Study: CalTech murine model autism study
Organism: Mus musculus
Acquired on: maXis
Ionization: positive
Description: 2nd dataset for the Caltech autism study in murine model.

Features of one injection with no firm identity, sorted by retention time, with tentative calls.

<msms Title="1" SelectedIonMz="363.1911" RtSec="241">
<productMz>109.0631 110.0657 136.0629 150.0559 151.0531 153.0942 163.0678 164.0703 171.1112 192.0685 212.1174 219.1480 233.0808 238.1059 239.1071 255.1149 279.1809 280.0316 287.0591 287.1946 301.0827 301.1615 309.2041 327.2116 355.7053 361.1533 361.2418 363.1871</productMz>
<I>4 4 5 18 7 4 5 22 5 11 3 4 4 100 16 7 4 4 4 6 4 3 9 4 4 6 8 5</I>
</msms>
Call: Tentative composition C19H27N2O5+.

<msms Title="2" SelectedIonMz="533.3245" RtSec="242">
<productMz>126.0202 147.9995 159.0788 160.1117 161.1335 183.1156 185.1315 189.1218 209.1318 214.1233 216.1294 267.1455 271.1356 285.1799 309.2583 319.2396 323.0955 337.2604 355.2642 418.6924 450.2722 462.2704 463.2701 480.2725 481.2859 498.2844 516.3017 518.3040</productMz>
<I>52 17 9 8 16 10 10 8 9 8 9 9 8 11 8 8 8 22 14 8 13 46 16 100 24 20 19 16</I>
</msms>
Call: The ion is C26H49N2O7S+.

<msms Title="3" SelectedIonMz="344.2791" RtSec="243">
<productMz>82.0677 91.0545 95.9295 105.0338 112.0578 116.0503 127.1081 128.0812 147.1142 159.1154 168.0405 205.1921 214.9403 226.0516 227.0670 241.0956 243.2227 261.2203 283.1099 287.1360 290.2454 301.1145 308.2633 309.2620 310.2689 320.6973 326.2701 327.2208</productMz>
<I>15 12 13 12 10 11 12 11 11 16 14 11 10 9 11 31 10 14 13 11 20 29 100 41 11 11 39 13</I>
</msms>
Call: Tentative composition C19H38NO4+. Much of the strong signal is not assigned to this ion.

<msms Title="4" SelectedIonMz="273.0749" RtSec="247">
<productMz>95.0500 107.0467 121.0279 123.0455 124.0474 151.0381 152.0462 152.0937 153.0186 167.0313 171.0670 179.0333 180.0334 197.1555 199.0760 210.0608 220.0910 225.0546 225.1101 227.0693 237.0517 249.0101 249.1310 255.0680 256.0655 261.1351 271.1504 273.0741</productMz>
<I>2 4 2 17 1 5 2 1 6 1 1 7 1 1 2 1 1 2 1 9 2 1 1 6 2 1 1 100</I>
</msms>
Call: The ion is C15H13O5+. This scan alone may not settle the call.

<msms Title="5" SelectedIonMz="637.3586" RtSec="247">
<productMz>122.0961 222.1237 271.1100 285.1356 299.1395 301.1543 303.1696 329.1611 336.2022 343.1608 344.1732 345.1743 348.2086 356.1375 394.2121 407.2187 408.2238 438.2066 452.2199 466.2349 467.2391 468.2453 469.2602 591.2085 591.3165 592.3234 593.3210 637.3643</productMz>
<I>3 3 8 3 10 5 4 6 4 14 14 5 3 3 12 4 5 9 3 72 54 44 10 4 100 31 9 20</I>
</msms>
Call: Tentative composition C35H49N4O7+.
Peak formulas, by exact mass: 299.1395 C17H19N2O3+; 301.1543 C17H21N2O3+; 303.1696 C17H23N2O3+; 329.1611 C17H21N4O3+; 336.2022 C15H30NO7+; 343.1608 C14H23N4O6+; 344.1732 C19H24N2O4+•; 394.2121 C23H28N3O3+; 407.2187 C21H31N2O6+; 466.2349 C28H34O6+•; 467.2391 C26H33N3O5+•; 591.3165 C33H43N4O6+ (loss of C2H6O); 637.3643 C35H49N4O7+ precursor

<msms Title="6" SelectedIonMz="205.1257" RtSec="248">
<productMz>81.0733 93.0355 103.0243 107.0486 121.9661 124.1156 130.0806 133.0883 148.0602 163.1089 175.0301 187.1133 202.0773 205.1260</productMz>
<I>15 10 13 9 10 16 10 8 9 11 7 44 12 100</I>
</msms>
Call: Formula: undetermined. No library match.

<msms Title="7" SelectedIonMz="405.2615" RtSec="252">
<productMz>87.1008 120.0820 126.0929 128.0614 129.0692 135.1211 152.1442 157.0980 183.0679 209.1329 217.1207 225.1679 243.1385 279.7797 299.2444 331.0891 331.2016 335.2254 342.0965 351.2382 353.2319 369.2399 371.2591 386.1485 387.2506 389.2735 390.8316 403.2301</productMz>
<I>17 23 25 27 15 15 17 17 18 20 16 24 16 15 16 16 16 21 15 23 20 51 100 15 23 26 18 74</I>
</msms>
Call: Precursor loses H2O to 387.2506, 2 H2O to 369.2399. By mass alone: 129.0692 C10H9+. Formula: undetermined. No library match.

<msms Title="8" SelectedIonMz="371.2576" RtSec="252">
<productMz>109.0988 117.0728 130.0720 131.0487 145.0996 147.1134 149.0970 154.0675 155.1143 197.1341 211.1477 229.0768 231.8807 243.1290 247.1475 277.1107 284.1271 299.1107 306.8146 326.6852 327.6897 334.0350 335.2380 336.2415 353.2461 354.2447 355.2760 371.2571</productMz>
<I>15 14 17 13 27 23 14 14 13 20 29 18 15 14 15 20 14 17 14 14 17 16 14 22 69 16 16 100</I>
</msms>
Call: The ion is C24H35O3+. Much of the strong signal is not assigned to this ion.

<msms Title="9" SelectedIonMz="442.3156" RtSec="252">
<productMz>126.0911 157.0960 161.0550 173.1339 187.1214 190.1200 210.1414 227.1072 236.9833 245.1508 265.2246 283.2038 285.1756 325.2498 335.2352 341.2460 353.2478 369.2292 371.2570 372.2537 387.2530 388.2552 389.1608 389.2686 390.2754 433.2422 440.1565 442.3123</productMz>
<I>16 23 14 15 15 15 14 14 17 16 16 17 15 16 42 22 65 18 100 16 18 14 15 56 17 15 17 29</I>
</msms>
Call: The ion is C24H44NO6+.

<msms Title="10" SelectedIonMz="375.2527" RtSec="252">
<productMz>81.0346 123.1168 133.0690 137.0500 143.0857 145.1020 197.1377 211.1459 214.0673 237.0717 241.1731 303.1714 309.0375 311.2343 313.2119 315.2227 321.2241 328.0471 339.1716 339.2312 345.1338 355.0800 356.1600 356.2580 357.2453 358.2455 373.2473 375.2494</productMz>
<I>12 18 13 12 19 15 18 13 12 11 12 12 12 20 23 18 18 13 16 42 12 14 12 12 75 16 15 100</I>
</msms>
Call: Precursor loses 2 H2O to 339.2312. By mass alone: 143.0857 C11H11+, 123.1168 C9H15+. Formula: undetermined. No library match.

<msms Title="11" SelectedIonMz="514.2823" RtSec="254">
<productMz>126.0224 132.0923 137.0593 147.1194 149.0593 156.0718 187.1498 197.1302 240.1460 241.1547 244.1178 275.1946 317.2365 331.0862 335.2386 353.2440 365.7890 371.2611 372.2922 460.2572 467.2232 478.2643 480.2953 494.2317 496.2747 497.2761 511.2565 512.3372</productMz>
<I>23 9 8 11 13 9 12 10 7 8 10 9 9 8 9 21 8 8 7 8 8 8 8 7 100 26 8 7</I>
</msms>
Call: Likely formula C26H43NO7S ([M+H]+, ion C26H44NO7S+).

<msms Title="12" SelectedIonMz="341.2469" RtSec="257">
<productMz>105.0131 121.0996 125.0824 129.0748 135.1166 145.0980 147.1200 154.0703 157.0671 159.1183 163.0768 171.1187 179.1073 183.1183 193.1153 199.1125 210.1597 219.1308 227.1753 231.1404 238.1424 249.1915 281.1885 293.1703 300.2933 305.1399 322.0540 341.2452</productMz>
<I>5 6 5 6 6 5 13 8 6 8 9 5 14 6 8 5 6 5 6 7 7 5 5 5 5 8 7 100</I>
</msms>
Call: Tentative composition C23H33O2+.

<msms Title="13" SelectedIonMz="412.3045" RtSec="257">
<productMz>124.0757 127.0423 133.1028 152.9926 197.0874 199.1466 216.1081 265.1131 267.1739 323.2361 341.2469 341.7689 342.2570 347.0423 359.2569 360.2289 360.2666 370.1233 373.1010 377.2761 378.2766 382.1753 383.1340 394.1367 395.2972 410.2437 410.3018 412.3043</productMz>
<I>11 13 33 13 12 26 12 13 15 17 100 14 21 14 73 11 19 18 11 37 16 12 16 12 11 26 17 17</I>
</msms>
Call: Tentatively Norcholic acid, CC(CC(=O)O)C1CCC2C3C(O)CC4CC(O)CCC4(C)C3CC(O)C12C or a related isomer (C23H38O5, [M+NH4]+).

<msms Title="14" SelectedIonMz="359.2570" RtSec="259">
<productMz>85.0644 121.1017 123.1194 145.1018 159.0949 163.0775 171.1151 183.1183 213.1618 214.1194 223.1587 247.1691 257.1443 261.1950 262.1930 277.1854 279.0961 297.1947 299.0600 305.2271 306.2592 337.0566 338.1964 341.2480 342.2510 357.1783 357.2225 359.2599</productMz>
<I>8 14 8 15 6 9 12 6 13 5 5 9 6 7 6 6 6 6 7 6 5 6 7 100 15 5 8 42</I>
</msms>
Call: Tentative composition C23H35O3+.
Peak formulas, by exact mass: 85.0644 C5H9O+; 121.1017 C9H13+; 145.1018 C11H13+; 247.1691 C16H23O2+; 305.2271 C23H29+ (loss of 3 H2O); 341.2480 C23H33O2+ (loss of H2O); 359.2599 C23H35O3+ precursor

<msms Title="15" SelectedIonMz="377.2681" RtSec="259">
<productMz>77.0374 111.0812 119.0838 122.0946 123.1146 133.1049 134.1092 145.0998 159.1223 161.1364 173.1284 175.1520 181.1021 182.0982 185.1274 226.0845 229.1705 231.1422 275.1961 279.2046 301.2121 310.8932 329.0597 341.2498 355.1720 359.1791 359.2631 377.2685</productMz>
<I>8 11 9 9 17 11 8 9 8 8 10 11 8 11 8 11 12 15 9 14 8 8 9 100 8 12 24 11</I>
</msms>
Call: Tentative composition C23H37O4+.

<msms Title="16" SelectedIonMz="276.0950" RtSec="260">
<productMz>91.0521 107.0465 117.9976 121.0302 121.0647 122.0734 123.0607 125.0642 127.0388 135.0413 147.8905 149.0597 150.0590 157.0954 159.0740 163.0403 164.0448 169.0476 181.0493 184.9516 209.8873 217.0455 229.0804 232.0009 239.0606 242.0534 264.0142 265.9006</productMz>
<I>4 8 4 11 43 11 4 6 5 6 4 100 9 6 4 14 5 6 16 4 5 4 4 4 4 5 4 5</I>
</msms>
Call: Likely formula C15H14O5 ([M+H]+, ion C15H15O5+). What was isolated is the M+1 isotope of that ion.

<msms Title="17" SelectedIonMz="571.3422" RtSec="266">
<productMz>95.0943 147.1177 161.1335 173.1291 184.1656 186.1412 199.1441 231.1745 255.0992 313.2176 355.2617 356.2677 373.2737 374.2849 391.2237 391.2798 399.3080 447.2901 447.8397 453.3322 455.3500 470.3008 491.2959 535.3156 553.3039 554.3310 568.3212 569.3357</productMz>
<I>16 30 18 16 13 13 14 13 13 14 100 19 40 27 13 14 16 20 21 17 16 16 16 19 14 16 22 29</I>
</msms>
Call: Precursor loses C6H12O6 to 391.2798. Formula: undetermined. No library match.

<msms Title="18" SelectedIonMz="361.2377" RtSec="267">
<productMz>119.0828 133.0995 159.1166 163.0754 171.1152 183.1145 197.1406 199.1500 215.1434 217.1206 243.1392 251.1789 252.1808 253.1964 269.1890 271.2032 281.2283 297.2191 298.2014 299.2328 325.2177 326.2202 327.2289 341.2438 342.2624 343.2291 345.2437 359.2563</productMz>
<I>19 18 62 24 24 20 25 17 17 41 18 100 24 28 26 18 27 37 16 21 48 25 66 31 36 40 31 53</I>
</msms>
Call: The ion is C22H33O4+.

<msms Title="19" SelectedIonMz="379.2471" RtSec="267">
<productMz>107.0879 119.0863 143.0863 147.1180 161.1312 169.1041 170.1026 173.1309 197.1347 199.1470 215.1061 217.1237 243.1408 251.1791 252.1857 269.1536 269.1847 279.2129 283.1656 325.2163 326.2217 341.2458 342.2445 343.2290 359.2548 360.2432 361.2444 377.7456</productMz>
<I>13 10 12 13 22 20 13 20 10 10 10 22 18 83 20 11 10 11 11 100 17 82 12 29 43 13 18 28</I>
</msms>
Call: The ion is C22H35O5+.
